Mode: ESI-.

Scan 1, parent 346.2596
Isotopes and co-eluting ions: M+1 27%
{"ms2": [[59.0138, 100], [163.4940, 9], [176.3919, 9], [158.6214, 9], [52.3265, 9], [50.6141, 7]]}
The ion is C18H36NO5-. A better scan would help confirm this. Elutes at 20.0 min. CE 30.
Peak assignments: 59.0138: C2H3O2-

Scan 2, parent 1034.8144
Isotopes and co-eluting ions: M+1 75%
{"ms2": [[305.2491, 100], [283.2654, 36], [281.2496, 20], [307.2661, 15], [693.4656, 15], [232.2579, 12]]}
Tentative composition C61H113NO9P-. Elutes at 20.0 min. CE 30.
Peak assignments: 305.2491: C20H33O2-
Ranked candidates for C61H114NO9P [M-H]-: CCC=CCC=CCC=CCCCCCCCCCC(=O)OC(COC(=O)CCCCCCCCCCCCCCCCC)COP(=O)(O)OCCNC(=O)CCCCCCCCCCCCCCCCC (25%); CCC=CCC=CCC=CCCCCCCCCCC(=O)OCC(COP(=O)(O)OCCNC(=O)CCCCCCCCCCCCCCCCC)OC(=O)CCCCCCCCCCCCCCCCC (6%); none of these (69%)

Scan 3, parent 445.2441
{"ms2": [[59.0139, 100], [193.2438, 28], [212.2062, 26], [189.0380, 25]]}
Tentative composition C22H37O9-. Another ion of the same compound would help confirm this. The spectrum may be mixed. Elutes at 20.0 min. CE 30.
Peak assignments: 59.0139: C2H3O2-

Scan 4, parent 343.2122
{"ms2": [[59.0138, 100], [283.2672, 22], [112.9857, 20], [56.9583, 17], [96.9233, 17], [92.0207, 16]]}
The ion is C18H31O6-. A better scan would help confirm this. The spectrum may be mixed. Elutes at 20.0 min. CE 30.
Peak assignments: 59.0138: C2H3O2-

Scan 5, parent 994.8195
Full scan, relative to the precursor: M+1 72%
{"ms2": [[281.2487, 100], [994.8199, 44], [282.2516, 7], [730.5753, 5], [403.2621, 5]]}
C59H113NO8P-; most likely C59H114NO8P as [M-H]-. No structure assigned. Likely class: Glycerophospholipids. Elutes at 20.1 min. CE 30.
Peak assignments: 281.2487: C18H33O2-; 403.2621: C21H40O5P-; 730.5753: C41H81NO7P-; 994.8199: C59H113NO8P- (precursor)
Ranked candidates for C59H114NO8P [M-H]-: CCCCCCCCC=CCCCCCCCC(=O)OC(COC=CCCCCCCCCCCCCCCCC)COP(=O)(O)OCCNC(=O)CCCCCCCCCCCCCCCCC (27%); none of these (73%)

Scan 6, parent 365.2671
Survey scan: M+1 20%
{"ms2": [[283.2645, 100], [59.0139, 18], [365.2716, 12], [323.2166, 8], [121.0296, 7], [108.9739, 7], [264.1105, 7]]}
Tentative composition C20H38NaO4-. Another ion of the same compound would help confirm this. Elutes at 20.1 min. CE 30.
Peak assignments: 59.0139: C2H3O2-; 283.2645: C18H35O2- (loss of C2H3NaO2); 365.2716: C20H38NaO4- (precursor)

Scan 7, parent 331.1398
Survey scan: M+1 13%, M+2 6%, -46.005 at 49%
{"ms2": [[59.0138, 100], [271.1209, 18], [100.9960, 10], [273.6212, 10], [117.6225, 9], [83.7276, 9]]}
Tentative composition C15H23O8-. Elutes at 20.1 min. CE 30.
Peak assignments: 59.0138: C2H3O2-

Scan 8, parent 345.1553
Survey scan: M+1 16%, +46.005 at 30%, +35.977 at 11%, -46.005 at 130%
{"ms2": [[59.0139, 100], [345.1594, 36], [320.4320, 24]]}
The ion is C16H25O8-. A better scan would help confirm this. Elutes at 20.1 min. CE 30.
Peak assignments: 59.0139: C2H3O2-; 345.1594: C16H25O8- (precursor)

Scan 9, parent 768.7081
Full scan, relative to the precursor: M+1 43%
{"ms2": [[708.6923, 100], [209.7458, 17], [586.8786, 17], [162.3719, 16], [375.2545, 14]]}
Tentative composition C47H94NO6-. Elutes at 20.1 min. CE 30.

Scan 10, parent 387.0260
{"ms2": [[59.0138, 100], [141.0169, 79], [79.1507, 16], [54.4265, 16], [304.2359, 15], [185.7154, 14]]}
Probably not a sample metabolite as such: salt cluster ion, C10H15O10Na4-. A better scan would help confirm this. The spectrum may be mixed. Elutes at 20.1 min. CE 30.

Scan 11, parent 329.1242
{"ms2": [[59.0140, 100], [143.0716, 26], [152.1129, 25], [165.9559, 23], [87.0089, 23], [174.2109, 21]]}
Tentative composition C15H21O8-. A better scan would help confirm this. The spectrum may be mixed. Elutes at 20.1 min. CE 30.
Peak assignments: 59.0140: C2H3O2-; 87.0089: C3H3O3-; 143.0716: C7H11O3- (loss of C8H10O5)

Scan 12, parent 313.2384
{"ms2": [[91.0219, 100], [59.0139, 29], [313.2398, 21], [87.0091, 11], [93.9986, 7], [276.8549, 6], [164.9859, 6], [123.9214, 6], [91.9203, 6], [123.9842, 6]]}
Tentative composition C18H33O4-. A better scan would help confirm this. Much of the strong signal is not assigned to this ion. The spectrum may be mixed. Elutes at 20.1 min. CE 30.

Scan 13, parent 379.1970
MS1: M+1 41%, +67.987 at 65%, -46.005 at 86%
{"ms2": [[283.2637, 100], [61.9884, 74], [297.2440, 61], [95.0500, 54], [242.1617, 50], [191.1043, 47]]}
Tentative composition C17H31O9-. A better scan would help confirm this. Much of the strong signal is not assigned to this ion. Elutes at 20.1 min. CE 30.

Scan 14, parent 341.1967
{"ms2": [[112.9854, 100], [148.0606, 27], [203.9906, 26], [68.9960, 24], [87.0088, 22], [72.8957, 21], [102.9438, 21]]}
Tentative composition C18H29O6-. A better scan would help confirm this. Much of the strong signal is not assigned to this ion. The spectrum may be mixed. Elutes at 20.1 min. CE 30.

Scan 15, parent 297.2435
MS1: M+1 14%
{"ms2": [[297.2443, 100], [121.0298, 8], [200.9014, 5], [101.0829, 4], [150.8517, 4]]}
The ion is C18H33O3-. A better scan would help confirm this. Elutes at 20.1 min. CE 30.

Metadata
Organism: Caenorhabditis elegans
Mass spectrometer: Thermo Orbitrap ID-X Tribrid
Material: whole worms (day 1 adults)
Time: day 1 adult
Genotype: osm-8(dr170) mutant
Method: negative mode lipidomics, C18
Medium: NGM plates with OP50, 51 mM NaCl
Sample: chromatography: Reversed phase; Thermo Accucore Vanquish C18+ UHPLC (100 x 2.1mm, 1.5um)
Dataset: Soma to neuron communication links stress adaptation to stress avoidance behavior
